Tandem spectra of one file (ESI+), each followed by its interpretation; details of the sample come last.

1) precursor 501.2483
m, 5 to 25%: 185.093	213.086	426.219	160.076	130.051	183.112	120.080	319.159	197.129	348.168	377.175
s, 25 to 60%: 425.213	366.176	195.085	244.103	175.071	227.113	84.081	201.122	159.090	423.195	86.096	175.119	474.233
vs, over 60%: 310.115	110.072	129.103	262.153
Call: Fragments with one fitting formula: 86.096 C5H12N+, 84.081 C5H10N+. Often a marker: 86.096 (leucine or isoleucine immonium), 84.081 (lysine or pipecolate immonium); isomers are possible. Formula: undetermined. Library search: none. Elutes at 284 s.

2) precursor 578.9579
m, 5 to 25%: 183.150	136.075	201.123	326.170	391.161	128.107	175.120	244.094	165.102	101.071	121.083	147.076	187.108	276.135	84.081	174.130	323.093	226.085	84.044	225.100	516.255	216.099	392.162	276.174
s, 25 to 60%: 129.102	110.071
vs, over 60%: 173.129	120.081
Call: Fragments with one fitting formula: 101.071 C4H9N2O+, 84.081 C5H10N+. Formula: undetermined. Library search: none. Elutes at 285 s.

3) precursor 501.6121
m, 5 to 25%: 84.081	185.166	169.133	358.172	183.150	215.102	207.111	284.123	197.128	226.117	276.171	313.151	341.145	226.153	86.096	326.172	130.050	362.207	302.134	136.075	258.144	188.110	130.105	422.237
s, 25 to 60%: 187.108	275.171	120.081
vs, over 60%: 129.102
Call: Fragments with one fitting formula: 130.050 C5H8NO3+, 86.096 C5H12N+, 84.081 C5H10N+. Often a marker: 84.081 (lysine or pipecolate immonium); isomers are possible. Formula: undetermined. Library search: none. Elutes at 287 s.

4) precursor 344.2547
w, up to 5%: 221.130	96.091	117.036	176.079	118.089	147.042	165.059	166.065	145.028	152.030	159.119	112.110
m, 5 to 25%: 132.101 [C6H14NO2+]	163.039 [C9H7O3+]	213.160 [C11H21N2O2+]	222.114	110.070 [C5H8N3+]	293.185	100.079	123.044 [C7H7O2+]	129.104	186.165	170.057 [C6H8N3O3+]	120.080	265.132
s, 25 to 60%: 231.172 [C11H23N2O3+]
vs, over 60%: 185.164 [C10H21N2O+]	86.096 [C5H12N+]
Call: C17H34N3O4+; most likely C17H33N3O4 as [M+H]+. No structure assigned. Class: Polypeptides. Estimated probability 0.89. Elutes at 288 s.

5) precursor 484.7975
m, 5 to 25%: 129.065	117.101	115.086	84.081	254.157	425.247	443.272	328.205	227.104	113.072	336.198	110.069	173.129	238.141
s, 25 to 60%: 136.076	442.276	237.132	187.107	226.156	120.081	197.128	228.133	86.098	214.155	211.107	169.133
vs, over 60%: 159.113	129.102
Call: Fragments with one fitting formula: 117.101 C5H13N2O+, 115.086 C5H11N2O+, 113.072 C5H9N2O+, 84.081 C5H10N+. Often a marker: 84.081 (lysine or pipecolate immonium); isomers are possible. Formula: undetermined. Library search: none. Elutes at 288 s.

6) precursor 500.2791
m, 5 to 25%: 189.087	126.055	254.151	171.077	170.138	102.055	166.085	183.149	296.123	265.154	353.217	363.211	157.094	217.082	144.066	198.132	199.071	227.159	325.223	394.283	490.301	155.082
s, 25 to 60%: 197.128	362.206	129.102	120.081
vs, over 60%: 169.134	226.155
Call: Fragments with one fitting formula: 102.055 C4H8NO2+. Ranked ion formulas (unconfirmed): C24H42N3O6S+ 0.13. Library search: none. Elutes at 288 s.

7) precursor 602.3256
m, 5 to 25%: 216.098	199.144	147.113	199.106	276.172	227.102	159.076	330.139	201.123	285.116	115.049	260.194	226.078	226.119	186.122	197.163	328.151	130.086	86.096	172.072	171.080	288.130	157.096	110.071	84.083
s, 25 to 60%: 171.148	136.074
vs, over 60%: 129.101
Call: Fragments with one fitting formula: 86.096 C5H12N+. Formula: undetermined. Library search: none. Elutes at 289 s.

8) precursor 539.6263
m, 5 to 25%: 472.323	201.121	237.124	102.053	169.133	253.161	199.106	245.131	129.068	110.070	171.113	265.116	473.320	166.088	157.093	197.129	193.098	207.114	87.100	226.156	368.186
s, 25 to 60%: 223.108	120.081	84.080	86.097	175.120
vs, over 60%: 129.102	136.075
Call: Fragments with one fitting formula: 86.097 C5H12N+, 84.080 C5H10N+. Often a marker: 86.097 (leucine or isoleucine immonium), 84.080 (lysine or pipecolate immonium); isomers are possible. Formula: undetermined. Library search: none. Elutes at 289 s.

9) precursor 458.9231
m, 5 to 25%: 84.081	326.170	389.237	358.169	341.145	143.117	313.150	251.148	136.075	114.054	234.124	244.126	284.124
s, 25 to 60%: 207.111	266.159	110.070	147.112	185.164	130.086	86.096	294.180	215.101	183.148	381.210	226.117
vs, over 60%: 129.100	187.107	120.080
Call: Fragments with one fitting formula: 147.112 C6H15N2O2+, 86.096 C5H12N+, 84.081 C5H10N+. Often a marker: 86.096 (leucine or isoleucine immonium), 84.081 (lysine or pipecolate immonium); isomers are possible. Formula: undetermined. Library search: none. Elutes at 289 s.

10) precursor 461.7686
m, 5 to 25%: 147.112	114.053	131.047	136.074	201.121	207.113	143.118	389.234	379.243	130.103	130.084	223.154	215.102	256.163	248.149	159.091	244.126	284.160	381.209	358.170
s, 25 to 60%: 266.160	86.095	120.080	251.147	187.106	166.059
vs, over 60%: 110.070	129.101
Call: Fragments with one fitting formula: 147.112 C6H15N2O2+, 86.095 C5H12N+. Often a marker: 86.095 (leucine or isoleucine immonium); isomers are possible. Formula: undetermined. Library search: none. Elutes at 290 s.

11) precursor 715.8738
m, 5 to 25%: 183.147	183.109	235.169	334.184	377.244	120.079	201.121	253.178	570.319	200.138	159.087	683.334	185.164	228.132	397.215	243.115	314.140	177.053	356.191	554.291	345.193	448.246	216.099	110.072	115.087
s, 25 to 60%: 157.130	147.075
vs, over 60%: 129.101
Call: Fragments with one fitting formula: 147.075 C5H11N2O3+, 115.087 C5H11N2O+. Formula: undetermined. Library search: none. Elutes at 290 s.

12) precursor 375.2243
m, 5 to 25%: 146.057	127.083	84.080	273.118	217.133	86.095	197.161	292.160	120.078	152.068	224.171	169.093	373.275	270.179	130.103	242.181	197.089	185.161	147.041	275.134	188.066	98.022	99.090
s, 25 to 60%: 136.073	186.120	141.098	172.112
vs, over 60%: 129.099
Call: Fragments with one fitting formula: 84.080 C5H10N+. Often a marker: 84.080 (lysine or pipecolate immonium); isomers are possible. Formula: undetermined. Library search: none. Elutes at 291 s.

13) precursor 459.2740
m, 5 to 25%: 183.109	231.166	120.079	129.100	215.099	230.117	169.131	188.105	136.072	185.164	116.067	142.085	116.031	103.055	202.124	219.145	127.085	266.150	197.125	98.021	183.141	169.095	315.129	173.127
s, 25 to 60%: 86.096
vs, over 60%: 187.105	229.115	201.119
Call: Fragments with one fitting formula: 103.055 C8H7+, 86.096 C5H12N+. Often a marker: 86.096 (leucine or isoleucine immonium); isomers are possible. Formula: undetermined. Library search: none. Elutes at 294 s.

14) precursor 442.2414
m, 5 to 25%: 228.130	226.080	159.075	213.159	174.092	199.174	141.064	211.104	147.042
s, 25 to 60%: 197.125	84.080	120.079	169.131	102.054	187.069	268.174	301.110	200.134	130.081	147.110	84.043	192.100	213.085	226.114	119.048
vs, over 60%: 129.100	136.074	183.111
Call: Fragments with one fitting formula: 102.054 C4H8NO2+, 84.080 C5H10N+. Often a marker: 84.080 (lysine or pipecolate immonium); isomers are possible. Formula: undetermined. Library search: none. Elutes at 295 s.

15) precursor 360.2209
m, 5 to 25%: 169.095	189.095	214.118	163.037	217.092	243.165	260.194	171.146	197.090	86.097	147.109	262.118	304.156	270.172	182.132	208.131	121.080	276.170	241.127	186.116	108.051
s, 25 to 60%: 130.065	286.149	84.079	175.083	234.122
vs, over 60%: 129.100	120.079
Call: Neutral losses: C4H8 to 304.156. Fragments with one fitting formula: 86.097 C5H12N+. Formula: undetermined. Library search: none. Elutes at 295 s.

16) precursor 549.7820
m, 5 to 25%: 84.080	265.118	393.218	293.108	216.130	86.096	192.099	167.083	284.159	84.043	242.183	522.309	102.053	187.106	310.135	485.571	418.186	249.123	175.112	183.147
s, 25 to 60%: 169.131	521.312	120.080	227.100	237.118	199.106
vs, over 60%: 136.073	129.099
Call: Fragments with one fitting formula: 86.096 C5H12N+, 84.080 C5H10N+. Often a marker: 86.096 (leucine or isoleucine immonium), 84.080 (lysine or pipecolate immonium); isomers are possible. Formula: undetermined. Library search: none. Elutes at 295 s.

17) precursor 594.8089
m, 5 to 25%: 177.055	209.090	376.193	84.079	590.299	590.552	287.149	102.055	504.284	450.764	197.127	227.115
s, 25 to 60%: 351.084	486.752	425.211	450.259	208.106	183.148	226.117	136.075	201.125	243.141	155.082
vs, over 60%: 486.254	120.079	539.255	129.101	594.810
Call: Fragments with one fitting formula: 102.055 C4H8NO2+, 84.079 C5H10N+. Often a marker: 84.079 (lysine or pipecolate immonium); isomers are possible. Formula: undetermined. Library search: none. Elutes at 296 s.

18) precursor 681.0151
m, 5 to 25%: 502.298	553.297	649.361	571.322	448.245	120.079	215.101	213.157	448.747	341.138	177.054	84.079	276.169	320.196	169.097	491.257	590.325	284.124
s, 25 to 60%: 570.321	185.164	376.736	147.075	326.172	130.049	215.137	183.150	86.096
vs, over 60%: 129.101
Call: Fragments with one fitting formula: 147.075 C5H11N2O3+, 86.096 C5H12N+. Often a marker: 86.096 (leucine or isoleucine immonium); isomers are possible. Formula: undetermined. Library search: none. Elutes at 296 s.

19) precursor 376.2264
w, up to 5%: 143.119 [C7H15N2O+]	141.104	136.073	110.070 [C5H8N3+]	132.054	245.134
m, 5 to 25%: 124.111 [C8H14N+]	86.096 [C5H12N+]	219.149	245.186 [C12H25N2O3+]	121.083	188.070 [C11H10NO2+]	218.141	173.118	132.103 [C6H14NO2+]	169.133 [C9H17N2O+]	98.096 [C6H12N+]	174.112 [C8H16NO3+]	199.180 [C11H23N2O+]	263.140	279.170 [C15H23N2O3+]	129.103	146.060 [C9H8NO+]	220.150
s, 25 to 60%: 104.053 [C4H10NS+]
vs, over 60%: 217.137 [C10H21N2OS+]	120.081	172.116 [C9H18NS+]
Call: Tentative composition C17H34N3O4S+. The call may need more than this one scan. Estimated probability 0.57. Elutes at 297 s.

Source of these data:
Sample origin: Solanum tuberosum
Mass spectrometer: maXis Impact
Sample: method: C18 reversed-phase, positive polarity, maXis Impact; flesh color: White; strain: Atlantic; material: potato tuber; treatment: Baked
Title: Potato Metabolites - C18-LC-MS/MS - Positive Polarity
Keywords: Potato metabolites
